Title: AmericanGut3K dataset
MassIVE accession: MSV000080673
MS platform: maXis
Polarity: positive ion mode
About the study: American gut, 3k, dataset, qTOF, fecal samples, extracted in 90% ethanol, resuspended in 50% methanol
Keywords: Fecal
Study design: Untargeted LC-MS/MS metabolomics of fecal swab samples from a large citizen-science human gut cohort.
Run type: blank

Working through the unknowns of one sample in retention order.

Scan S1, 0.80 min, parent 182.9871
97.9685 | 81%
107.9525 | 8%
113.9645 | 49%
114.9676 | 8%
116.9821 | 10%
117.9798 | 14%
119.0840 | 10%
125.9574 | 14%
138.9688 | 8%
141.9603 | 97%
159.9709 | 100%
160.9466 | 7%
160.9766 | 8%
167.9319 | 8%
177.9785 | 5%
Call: Reads as inorganic or metal-containing ion. Confidence 0.80.

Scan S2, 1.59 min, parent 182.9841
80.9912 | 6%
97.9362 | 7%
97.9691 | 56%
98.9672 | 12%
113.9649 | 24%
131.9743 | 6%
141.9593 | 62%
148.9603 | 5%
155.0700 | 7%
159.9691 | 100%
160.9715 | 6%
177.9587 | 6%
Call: Reads as inorganic or metal-containing ion. Confidence 0.80.

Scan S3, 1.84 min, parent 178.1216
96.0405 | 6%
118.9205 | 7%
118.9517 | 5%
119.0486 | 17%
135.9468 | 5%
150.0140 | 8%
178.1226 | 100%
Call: Best ion formula, uncertain: C11H16NO+. A better scan would help confirm this.

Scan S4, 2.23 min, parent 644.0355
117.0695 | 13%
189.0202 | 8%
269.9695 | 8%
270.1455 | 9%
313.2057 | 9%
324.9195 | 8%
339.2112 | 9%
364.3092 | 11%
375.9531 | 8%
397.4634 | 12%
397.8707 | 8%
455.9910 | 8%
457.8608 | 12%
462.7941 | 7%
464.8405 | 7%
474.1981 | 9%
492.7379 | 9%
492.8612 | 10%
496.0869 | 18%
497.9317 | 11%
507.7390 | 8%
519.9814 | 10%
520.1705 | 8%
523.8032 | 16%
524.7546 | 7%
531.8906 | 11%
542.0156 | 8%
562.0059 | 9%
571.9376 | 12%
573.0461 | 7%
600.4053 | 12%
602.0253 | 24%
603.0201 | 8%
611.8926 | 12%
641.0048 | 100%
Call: Mass differences fit C2H2O to 602.0253. Low-mass fragments fit 117.0695 C9H9+. Formula: undetermined. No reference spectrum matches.

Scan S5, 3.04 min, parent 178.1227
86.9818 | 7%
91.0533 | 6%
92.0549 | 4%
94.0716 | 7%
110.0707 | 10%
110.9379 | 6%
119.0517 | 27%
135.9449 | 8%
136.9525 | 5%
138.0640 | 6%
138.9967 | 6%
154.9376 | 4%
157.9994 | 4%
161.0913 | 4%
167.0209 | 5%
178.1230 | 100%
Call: Best ion formula, uncertain: C11H16NO+.

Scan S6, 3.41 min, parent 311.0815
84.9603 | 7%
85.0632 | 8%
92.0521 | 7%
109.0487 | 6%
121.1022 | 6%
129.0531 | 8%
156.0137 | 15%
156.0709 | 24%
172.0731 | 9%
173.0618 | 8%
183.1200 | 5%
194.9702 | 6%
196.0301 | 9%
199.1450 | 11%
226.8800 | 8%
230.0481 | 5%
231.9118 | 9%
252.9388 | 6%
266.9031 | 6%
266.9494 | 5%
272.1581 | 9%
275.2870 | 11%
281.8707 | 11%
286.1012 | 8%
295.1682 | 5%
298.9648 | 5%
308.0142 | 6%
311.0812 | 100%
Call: [M+H]+ of C12H14N4O4S; a weak lead is Sulfadimethoxine, COc1cc(NS(=O)(=O)c2ccc(N)cc2)nc(OC)n1 or something close to it.

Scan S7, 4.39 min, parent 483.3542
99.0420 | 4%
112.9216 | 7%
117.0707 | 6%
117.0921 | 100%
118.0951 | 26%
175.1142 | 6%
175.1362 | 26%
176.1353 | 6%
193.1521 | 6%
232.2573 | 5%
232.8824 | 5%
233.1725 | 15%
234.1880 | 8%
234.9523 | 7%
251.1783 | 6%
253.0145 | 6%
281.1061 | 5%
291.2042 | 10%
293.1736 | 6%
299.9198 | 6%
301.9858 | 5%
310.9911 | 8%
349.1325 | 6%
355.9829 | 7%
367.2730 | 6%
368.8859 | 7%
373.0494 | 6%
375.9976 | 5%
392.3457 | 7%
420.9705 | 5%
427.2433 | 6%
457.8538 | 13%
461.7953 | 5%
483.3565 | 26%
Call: Best ion formula, uncertain: C24H51O9+.

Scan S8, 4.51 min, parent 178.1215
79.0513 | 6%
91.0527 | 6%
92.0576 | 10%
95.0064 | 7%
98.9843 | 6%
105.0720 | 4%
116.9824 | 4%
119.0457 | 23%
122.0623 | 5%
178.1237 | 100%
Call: The ion is C11H16NO+. A better scan would help confirm this.

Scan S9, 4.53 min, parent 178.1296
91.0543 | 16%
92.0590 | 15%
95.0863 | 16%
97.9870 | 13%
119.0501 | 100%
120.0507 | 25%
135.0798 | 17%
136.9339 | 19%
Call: Formula: undetermined. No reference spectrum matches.

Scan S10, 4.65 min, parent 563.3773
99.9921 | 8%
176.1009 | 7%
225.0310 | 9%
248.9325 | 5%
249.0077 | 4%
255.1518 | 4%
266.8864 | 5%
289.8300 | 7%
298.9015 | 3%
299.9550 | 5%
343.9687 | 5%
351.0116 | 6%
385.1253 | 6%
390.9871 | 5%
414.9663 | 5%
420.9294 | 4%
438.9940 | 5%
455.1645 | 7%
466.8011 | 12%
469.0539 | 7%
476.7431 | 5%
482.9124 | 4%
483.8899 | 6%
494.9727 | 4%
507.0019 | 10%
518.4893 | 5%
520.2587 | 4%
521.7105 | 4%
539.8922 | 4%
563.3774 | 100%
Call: The ion is C27H56NaO10+. This ion alone may not settle the call.

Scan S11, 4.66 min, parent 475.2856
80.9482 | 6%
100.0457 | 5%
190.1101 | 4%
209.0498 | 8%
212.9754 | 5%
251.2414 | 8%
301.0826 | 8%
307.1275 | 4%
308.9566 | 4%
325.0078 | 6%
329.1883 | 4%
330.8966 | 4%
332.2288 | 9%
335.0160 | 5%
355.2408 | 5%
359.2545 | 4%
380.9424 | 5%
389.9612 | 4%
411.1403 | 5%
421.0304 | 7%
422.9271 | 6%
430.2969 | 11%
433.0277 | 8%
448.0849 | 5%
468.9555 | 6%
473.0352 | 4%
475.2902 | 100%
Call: Best ion formula, uncertain: C28H43O4S+. A better scan would help confirm this.

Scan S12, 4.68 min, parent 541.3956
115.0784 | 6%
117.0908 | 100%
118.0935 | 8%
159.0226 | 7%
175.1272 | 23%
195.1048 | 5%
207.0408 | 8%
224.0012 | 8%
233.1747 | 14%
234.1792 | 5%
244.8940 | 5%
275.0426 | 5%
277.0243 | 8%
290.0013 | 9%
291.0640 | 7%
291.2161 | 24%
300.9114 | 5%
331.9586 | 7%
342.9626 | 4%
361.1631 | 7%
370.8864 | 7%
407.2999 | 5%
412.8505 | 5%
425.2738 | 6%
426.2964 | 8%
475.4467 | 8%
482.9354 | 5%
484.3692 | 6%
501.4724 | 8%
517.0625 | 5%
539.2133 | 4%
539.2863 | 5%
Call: Likely PPG (9), CC(O)COC(C)COC(C)COC(C)COC(C)COC(C)COC(C)COC(C)COC(C)CO (C27H56O10, [M+H]+). Confidence 0.83.
Structure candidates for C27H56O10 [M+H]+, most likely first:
- PPG (9), CC(O)COC(C)COC(C)COC(C)COC(C)COC(C)COC(C)COC(C)COC(C)CO: 0.83
- something else: 0.17
Peak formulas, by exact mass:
- 117.0908: C6H13O2+
- 233.1747: C12H25O4+
- 291.2161: C15H31O5+
- 407.2999: C21H43O7+
- 425.2738: C20H41O9+

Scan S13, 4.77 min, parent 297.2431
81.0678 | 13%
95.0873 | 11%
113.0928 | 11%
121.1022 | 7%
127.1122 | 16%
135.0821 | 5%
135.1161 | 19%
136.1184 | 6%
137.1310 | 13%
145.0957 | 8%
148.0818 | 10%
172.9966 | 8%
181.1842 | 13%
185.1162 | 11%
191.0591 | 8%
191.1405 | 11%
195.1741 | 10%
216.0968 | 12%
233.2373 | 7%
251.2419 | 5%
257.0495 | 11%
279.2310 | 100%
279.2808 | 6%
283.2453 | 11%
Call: C18H33O3+; most likely C18H32O3 as [M+H]+. No structure assigned. Confidence 0.72.
Peak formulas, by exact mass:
- 127.1122: C8H15O+
- 135.1161: C10H15+
- 185.1162: C10H17O3+
- 195.1741: C13H23O+
- 279.2310: C18H31O2+ loss of H2O

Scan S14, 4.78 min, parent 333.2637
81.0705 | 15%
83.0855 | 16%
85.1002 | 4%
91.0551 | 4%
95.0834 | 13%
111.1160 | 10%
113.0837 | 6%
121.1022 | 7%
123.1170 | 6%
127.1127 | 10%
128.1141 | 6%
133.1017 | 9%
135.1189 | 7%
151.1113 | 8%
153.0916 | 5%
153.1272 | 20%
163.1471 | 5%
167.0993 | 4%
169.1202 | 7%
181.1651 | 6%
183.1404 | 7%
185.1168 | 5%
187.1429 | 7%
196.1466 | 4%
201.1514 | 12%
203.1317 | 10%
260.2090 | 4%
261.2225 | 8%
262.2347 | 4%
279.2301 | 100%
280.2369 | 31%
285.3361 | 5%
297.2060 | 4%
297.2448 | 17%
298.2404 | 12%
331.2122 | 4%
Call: C18H37O5+; most likely C18H36O5 as [M+H]+. No structure assigned. A better scan would help confirm this. Confidence 0.80.
Peak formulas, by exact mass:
- 81.0705: C6H9+
- 83.0855: C6H11+
- 85.1002: C6H13+
- 111.1160: C8H15+
- 123.1170: C9H15+
- 133.1017: C10H13+
- 151.1113: C10H15O+
- 153.0916: C9H13O2+
- 153.1272: C10H17O+
- 163.1471: C12H19+
- 279.2301: C18H31O2+ loss of 3 H2O

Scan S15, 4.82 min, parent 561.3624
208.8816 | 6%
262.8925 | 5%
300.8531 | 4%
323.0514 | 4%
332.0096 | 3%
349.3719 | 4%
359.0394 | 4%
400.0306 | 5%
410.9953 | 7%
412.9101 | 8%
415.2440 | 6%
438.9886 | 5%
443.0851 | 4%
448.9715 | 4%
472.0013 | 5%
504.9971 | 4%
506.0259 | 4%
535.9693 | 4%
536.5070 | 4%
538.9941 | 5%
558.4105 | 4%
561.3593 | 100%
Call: Best ion formula, uncertain: C27H54NaO10+. This ion alone may not settle the call.

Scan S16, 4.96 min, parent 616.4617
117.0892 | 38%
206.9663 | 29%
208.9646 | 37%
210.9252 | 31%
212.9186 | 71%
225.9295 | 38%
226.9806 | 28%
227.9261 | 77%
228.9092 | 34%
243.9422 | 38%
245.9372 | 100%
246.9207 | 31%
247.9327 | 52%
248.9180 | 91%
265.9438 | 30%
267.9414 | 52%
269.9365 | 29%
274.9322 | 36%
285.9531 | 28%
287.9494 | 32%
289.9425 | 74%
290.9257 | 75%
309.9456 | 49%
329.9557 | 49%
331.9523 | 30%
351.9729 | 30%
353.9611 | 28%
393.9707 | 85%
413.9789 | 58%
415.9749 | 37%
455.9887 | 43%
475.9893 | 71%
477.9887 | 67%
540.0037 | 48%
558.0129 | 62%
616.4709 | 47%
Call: Best ion formula, uncertain: C30H66NO11+. A better scan would help confirm this. Some main peaks are unassigned, so the spectrum may be mixed.
